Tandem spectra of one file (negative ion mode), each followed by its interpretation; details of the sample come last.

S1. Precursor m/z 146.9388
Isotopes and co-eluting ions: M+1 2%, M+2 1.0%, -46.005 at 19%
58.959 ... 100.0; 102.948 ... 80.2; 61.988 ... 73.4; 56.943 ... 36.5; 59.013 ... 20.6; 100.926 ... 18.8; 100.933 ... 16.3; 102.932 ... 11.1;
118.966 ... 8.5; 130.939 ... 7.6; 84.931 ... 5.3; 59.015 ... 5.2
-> Reads as inorganic or metal-containing ion. Confidence 0.80. RT = 2.6 min Collision energy 35.

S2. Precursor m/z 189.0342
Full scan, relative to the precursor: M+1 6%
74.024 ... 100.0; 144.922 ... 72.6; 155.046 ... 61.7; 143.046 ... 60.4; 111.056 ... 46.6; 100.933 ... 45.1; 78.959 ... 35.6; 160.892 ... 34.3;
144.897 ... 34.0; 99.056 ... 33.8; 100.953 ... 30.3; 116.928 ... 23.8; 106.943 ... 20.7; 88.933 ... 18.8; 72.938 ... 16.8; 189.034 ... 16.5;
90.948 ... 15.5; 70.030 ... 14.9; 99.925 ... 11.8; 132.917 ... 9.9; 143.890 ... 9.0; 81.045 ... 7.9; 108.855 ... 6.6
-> Losses from the precursor: H2S to 155.046. RT = 1.5 min Collision energy 35.

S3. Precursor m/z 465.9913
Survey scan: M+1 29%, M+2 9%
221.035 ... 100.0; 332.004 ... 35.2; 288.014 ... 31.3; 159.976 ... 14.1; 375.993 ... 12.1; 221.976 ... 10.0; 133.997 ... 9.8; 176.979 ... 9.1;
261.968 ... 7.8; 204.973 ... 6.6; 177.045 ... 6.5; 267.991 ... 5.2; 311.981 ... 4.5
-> No confident match or formula. RT = 2.0 min Collision energy 35.

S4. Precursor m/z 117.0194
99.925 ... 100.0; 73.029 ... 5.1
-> C4H5O4-; most likely C4H6O4 as [M-H]-. No structure assigned. Some main peaks are unassigned, so the spectrum may be mixed. The spectrum may be mixed. RT = 3.5 min Collision energy 35.

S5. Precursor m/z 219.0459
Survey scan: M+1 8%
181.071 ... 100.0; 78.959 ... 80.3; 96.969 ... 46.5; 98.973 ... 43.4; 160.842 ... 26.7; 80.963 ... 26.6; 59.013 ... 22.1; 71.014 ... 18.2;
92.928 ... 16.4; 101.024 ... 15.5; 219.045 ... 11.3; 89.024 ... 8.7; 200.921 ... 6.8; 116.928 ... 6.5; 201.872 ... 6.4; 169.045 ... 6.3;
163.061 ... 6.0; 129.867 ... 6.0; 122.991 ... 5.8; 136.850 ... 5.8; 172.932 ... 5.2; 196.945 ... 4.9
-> Reads as inorganic or metal-containing ion. Confidence 0.65. RT = 1.0 min Collision energy 35.

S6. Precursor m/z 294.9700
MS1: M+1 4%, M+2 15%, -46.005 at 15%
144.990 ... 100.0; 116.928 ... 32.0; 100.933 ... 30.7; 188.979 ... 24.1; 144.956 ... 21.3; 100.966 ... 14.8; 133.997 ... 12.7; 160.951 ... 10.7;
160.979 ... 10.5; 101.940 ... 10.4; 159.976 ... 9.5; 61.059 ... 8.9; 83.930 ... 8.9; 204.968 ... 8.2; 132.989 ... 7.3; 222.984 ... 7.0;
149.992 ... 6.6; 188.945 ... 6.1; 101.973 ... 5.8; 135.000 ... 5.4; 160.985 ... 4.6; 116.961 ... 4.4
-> Reads as inorganic or metal-containing ion. Confidence 0.80. RT = 2.0 min Collision energy 35.

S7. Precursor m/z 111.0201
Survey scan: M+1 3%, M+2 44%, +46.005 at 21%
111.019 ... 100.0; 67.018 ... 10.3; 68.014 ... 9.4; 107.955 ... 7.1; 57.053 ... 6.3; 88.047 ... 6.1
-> Composition C4H3N2O2-; not identified further. RT = 4.5 min Collision energy 35.

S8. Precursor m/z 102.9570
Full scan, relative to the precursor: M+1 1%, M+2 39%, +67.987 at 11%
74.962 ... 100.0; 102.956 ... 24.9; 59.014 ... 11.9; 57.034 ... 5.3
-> Losses from the precursor: CO to 74.962. RT = 1.0 min Collision energy 35.

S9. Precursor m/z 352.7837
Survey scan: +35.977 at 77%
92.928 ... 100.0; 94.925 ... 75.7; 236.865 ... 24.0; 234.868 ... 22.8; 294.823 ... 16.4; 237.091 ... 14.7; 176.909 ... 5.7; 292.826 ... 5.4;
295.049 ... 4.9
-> Reads as inorganic or metal-containing ion. Confidence 0.80. RT = 1.0 min Collision energy 35.

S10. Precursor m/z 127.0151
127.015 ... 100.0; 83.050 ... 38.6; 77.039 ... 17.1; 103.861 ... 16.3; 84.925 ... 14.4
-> Best ion formula, uncertain: C4H3N2O3-. The spectrum may be mixed. RT = 2.4 min Collision energy 35.

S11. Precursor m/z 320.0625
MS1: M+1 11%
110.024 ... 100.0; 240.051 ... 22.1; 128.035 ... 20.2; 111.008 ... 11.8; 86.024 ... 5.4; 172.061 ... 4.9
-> [M-H]- of C11H15NO10; a weak lead is O=C(O)CCC(NC(=O)C(O)(CC(=O)O)CC(=O)O)C(=O)O or something close to it. Class: Carboxylic acids and derivatives. Confidence 0.51. RT = 3.0 min Collision energy 35.
Chance of each structure for C11H15NO10 [M-H]-: O=C(O)CCC(NC(=O)CC(O)(CC(=O)O)C(=O)O)C(=O)O: 0.30 | O=C(O)CCC(NC(=O)C(O)(CC(=O)O)CC(=O)O)C(=O)O: 0.30 | something else: 0.40
Annotated peaks: 86.024 = C3H4NO2- | 110.024 = C5H4NO2- | 111.008 = C5H3O3- | 128.035 = C5H6NO3- | 172.061 = C7H10NO4- | 240.051 = C10H10NO6- (CH4O4 lost)

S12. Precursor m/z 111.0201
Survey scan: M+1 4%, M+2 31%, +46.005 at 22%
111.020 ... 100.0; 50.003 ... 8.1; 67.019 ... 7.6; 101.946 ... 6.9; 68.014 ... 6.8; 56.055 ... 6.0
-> Composition C4H3N2O2-; not identified further. RT = 4.9 min Collision energy 35.

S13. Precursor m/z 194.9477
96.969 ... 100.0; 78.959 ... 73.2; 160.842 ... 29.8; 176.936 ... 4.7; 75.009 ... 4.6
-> Reads as inorganic or metal-containing ion. Confidence 0.80. RT = 1.0 min Collision energy 35.

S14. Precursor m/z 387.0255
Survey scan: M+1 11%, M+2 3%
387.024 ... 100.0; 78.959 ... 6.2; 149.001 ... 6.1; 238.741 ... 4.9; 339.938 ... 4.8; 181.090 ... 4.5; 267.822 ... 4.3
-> Reads as inorganic or metal-containing ion. Confidence 0.65. RT = 4.8 min Collision energy 35.

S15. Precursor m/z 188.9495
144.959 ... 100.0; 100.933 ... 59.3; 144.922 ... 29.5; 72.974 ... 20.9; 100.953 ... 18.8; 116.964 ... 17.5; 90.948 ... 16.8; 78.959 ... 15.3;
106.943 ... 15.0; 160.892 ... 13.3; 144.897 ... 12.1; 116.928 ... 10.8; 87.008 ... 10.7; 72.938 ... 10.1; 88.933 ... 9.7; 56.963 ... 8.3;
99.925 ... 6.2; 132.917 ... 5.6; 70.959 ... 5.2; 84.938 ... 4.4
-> Reads as inorganic or metal-containing ion. Confidence 0.65. RT = 1.7 min Collision energy 35.

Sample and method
Species: Homo sapiens
Acquired on: Thermo Orbitrap Fusion Lumos Tribrid
Sample metadata: material: pre-infusion CD19 CAR-T cells; method: reversed-phase negative mode; clinical group: leukemia; outcome: Long term responders; sample source: CAR-T cells
Data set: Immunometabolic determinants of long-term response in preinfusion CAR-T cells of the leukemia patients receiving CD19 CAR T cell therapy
